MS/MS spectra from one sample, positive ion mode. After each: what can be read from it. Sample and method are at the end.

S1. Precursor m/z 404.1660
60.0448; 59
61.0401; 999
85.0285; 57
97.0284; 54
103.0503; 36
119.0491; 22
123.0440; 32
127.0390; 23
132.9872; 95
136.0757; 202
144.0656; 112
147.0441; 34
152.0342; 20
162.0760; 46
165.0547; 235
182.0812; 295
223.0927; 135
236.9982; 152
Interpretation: Tentative formulas, best first: C16H26N3O9+, score 0.73. If C16H26N3O9+: fragments: 182.0812 C9H12NO3+, 165.0547 C9H9O3+, 136.0757 C8H10NO+. Retention time: 22 s.

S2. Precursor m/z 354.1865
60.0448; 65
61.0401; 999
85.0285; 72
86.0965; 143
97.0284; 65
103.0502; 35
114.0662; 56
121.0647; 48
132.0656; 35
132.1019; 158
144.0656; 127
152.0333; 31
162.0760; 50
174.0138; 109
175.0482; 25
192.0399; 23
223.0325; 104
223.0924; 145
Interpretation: Tentative formulas, best first: C13H28N3O8+, score 0.46. Low-mass fragments fit 144.0656 C6H10NO3+, 132.1019 C6H14NO2+, 86.0965 C5H12N+. Retention time: 23 s.

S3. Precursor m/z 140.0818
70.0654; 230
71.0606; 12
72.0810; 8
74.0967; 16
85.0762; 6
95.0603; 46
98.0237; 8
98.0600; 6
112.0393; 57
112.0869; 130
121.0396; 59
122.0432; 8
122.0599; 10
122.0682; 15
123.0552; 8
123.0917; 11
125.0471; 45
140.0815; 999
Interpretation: Assigned ions: 112.0869 C5H10N3+, 70.0654 C4H8N+. Ion C6H10N3O+, likely [M+H]+ of C6H9N3O; structure open. Retention time: 23 s.

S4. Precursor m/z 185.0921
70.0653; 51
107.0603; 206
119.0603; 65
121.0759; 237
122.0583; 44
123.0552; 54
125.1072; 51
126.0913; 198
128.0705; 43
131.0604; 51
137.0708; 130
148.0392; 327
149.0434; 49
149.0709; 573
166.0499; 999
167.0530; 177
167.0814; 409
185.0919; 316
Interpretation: Assigned ions: 167.0814 C8H11N2O2+, 149.0709 C8H9N2O+, 121.0759 C7H9N2+. Ion C8H13N2O3+, likely [M+H]+ of C8H12N2O3; structure open. Retention time: 23 s.
Ranked candidates for C8H12N2O3 [M+H]+: 4-pyrazin-2-ylbutane-1,2,3-triol, OCC(O)C(O)Cc1cnccn1 0.10; 3-[3-(hydroxymethyl)pyrazin-2-yl]propane-1,2-diol, OCc1nccnc1CC(O)CO 0.04; other 0.86

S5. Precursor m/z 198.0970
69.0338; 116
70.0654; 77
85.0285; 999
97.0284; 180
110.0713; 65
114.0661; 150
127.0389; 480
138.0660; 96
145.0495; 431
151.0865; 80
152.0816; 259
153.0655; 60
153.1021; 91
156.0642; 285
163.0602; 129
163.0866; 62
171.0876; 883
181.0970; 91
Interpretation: Main product ions: 127.0389 C6H7O3+, 85.0285 C4H5O2+. Best ion formula, uncertain: C6H16NO6+. Retention time: 24 s.

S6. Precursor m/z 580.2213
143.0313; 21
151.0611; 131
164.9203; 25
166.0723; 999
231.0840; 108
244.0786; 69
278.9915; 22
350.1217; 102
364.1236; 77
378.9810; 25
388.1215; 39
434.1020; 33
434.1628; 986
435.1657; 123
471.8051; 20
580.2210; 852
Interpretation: Ion C22H39NNaO15+, likely [M+Na]+ of C22H39NO15; structure open. Likely class: Organooxygen compounds. Another ion of the same compound would help confirm this. Retention time: 27 s.

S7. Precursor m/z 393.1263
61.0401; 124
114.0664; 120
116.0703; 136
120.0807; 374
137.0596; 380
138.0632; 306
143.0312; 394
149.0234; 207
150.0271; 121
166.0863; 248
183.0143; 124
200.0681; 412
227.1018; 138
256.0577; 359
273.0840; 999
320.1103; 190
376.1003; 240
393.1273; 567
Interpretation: [M+Na]+ of C16H22N2O8; best candidate, uncertain: NC(CC(=O)c1ccccc1NC1OC(CO)C(O)C(O)C1O)C(=O)O. Likely class: Organooxygen compounds. Another ion of the same compound would help confirm this. Retention time: 27 s.

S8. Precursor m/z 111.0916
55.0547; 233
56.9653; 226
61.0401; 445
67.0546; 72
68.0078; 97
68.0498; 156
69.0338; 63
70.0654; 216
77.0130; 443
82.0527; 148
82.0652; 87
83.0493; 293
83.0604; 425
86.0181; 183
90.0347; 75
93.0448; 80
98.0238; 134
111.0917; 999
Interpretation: Main product ions: 83.0604 C4H7N2+, 70.0654 C4H8N+, 55.0547 C4H7+. Composition C6H11N2+; not identified further. Retention time: 27 s.

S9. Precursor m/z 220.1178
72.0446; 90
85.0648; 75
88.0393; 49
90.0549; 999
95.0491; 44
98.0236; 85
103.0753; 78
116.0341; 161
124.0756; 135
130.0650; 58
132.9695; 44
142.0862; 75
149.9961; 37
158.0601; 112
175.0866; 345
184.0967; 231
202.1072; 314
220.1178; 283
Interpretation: Assigned ions: 202.1072 C9H16NO4+, 184.0967 C9H14NO3+, 124.0756 C7H10NO+, 116.0341 C4H6NO3+, 90.0549 C3H8NO2+, 72.0446 C3H6NO+. Likely pantothenic acid, CC(C)(CO)C(O)C(=O)NCCC(=O)O (C9H17NO5, [M+H]+). Retention time: 30 s.
Ranked candidates for C9H17NO5 [M+H]+: pantothenic acid, CC(C)(CO)C(O)C(=O)NCCC(=O)O 0.84; other 0.16

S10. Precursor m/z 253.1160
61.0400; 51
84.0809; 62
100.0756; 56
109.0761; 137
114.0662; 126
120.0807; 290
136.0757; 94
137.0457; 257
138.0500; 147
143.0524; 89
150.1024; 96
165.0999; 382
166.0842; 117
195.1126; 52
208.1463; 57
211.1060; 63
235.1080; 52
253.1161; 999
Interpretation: Main product ions: 165.0999 C7H14N2NaO+, 120.0807 C8H10N+. Ion C10H18N2NaO4+, likely [M+Na]+ of C10H18N2O4; structure open. Retention time: 32 s.
Ranked candidates for C10H18N2O4 [M+Na]+: N,N'-Diacetyl-lysine, CC(=O)NCCCCC(NC(C)=O)C(=O)O 0.49; other 0.51

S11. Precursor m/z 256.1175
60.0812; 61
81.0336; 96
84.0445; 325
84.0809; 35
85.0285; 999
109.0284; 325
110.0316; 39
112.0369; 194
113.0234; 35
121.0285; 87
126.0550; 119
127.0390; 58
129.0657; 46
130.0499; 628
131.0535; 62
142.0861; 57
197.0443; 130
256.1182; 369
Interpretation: Fragment formulas: 130.0499 C5H8NO3+, 85.0285 C4H5O2+, 84.0445 C4H6NO+. [M+H]+ of C12H17NO5; best candidate, uncertain: 2-furoylcarnitine, C[N+](C)(C)CC(CC(=O)[O-])OC(=O)c1ccco1. Retention time: 32 s.
Ranked candidates for C12H17NO5 [M+H]+: 2-furoylcarnitine, C[N+](C)(C)CC(CC(=O)[O-])OC(=O)c1ccco1 0.61; other 0.39

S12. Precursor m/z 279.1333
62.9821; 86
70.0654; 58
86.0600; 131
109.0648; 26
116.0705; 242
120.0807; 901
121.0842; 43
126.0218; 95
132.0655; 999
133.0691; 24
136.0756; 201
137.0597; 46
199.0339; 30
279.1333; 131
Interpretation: Main product ions: 132.0655 C5H10NO3+, 120.0807 C8H10N+, 116.0705 C5H10NO2+. Tentatively NC(Cc1ccccc1)C(=O)N1CC(O)CC1C(=O)O or a related isomer (C14H18N2O4, [M+H]+). Retention time: 33 s.
Ranked candidates for C14H18N2O4 [M+H]+: NC(Cc1ccccc1)C(=O)N1CC(O)CC1C(=O)O 0.69; NC(Cc1ccccc1)C(=O)OC1CNC(C(=O)O)C1 0.03; other 0.28

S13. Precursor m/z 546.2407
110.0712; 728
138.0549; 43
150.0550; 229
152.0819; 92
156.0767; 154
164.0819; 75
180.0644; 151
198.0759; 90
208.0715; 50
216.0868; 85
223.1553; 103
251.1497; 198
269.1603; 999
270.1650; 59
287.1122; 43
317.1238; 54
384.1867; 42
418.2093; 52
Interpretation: Tentative formulas, best first: C22H36N5O11+, score 0.34. Low-mass fragments fit 156.0767 C6H10N3O2+, 152.0819 C7H10N3O+, 110.0712 C5H8N3+. Often a marker: 110.0712 (histidine immonium); isomers are possible. Retention time: 34 s.

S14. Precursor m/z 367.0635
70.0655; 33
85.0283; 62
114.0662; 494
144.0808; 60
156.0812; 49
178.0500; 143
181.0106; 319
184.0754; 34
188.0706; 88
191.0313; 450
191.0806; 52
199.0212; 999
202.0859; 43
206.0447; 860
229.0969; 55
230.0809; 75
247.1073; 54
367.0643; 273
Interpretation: Fragments: 199.0212 C6H8NaO6+, 191.0313 C8H8NaO4+, 181.0106 C6H6NaO5+. Ion C14H16NaO10+, likely [M+Na]+ of C14H16O10; structure open. Retention time: 35 s.

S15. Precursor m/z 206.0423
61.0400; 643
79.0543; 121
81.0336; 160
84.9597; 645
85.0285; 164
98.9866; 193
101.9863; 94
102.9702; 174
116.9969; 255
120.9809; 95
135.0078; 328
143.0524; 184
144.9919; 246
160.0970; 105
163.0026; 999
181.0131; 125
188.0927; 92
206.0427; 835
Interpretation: Best ion formula, uncertain: C8H9NNaO4+. Another ion of the same compound would help confirm this. Some main peaks are unassigned, so the spectrum may be mixed. Retention time: 36 s.

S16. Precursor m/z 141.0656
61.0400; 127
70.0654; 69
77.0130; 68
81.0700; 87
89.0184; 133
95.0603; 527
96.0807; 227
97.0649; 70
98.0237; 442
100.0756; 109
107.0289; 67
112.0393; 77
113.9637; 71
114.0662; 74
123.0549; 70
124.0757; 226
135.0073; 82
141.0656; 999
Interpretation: Fragment formulas: 112.0393 C5H6NO2+, 98.0237 C4H4NO2+, 95.0603 C5H7N2+. Ion C6H9N2O2+, likely [M+H]+ of C6H8N2O2; structure open. Retention time: 36 s.

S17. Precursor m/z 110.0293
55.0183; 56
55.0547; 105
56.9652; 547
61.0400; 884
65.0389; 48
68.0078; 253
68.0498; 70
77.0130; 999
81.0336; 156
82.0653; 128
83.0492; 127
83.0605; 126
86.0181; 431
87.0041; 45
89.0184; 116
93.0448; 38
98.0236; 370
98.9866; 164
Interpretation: Unknown. Retention time: 36 s.

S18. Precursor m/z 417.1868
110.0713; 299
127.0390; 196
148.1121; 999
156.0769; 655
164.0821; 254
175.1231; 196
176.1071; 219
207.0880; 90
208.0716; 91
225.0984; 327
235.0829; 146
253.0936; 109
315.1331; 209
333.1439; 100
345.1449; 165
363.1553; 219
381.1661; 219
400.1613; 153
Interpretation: Tentative formulas, best first: C19H25N6O5+, score 0.31. Losses from the precursor: NH3 to 400.1613, 2 H2O to 381.1661, 3 H2O to 363.1553. Low-mass fragments fit 156.0769 C6H10N3O2+, 148.1121 C10H14N+, 110.0713 C5H8N3+. Often a marker: 110.0713 (histidine immonium); isomers are possible. Retention time: 41 s.

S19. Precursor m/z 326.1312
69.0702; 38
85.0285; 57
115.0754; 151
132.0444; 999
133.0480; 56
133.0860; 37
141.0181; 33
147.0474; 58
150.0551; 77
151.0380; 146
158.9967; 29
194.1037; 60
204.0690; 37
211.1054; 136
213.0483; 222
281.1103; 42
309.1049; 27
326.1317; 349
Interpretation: Ion C12H21N3NaO6+, likely [M+Na]+ of C12H21N3O6; structure open. Another ion of the same compound would help confirm this. Retention time: 42 s.

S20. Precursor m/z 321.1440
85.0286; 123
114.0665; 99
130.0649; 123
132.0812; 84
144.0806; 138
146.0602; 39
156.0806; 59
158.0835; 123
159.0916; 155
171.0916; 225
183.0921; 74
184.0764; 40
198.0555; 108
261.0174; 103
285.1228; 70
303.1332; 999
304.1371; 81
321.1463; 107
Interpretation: Best ion formula, uncertain: C16H21N2O5+. This scan alone may not settle the call. Retention time: 45 s.

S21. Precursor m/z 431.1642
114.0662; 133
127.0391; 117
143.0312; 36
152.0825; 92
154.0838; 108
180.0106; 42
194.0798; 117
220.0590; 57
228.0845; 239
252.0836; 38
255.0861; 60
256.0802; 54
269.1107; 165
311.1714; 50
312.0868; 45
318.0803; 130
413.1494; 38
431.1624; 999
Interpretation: Losses from the precursor: C6H10O5 to 269.1107, C8H13NO5 to 228.0845. Low-mass fragments fit 127.0391 C6H7O3+, 114.0662 C4H8N3O+. Retention time: 45 s.

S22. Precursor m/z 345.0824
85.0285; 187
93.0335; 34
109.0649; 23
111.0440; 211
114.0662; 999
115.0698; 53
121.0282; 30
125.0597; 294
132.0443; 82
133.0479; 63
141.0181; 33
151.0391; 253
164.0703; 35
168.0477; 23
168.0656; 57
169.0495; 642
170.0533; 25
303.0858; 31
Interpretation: Fragments: 169.0495 C8H9O4+, 151.0391 C8H7O3+, 125.0597 C7H9O2+. Ion C14H17O10+, likely [M+H]+ of C14H16O10; structure open. Retention time: 47 s.
Ranked candidates for C14H16O10 [M+H]+: Vanillic acid glucuronide, COc1cc(C(=O)OC2OC(C(=O)O)C(O)C(O)C2O)ccc1O 0.08; Vanillic acid 4-O-glucuronide, COc1cc(C(=O)O)ccc1OC1OC(C(=O)O)C(O)C(O)C1O 0.03; other 0.89

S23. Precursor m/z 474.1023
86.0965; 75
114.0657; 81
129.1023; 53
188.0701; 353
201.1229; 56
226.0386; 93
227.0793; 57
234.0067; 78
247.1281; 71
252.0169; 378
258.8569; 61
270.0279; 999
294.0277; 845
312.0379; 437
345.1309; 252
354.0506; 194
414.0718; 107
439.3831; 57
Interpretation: Low-mass fragments fit 129.1023 C6H13N2O+, 114.0657 C4H8N3O+, 86.0965 C5H12N+. Retention time: 47 s.

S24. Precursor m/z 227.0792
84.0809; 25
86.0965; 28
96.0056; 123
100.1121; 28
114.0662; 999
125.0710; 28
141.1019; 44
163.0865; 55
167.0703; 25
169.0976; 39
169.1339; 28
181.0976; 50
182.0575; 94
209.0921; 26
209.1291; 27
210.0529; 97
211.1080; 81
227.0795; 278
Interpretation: Composition C11H12N2NaO2+; not identified further. Another ion of the same compound would help confirm this. Retention time: 48 s.

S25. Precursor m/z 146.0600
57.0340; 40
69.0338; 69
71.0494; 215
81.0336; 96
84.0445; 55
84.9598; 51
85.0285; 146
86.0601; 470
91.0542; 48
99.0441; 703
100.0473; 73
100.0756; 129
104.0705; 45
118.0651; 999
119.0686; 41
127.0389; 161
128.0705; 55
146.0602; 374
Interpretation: Composition C9H8NO+; not identified further. May be an in-source fragment. Retention time: 49 s.

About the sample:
Organism or sample type: Homo sapiens
Mass spectrometer: Q Exactive
Run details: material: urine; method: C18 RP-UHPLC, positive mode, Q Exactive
Title: IIN - Seed Urine Data
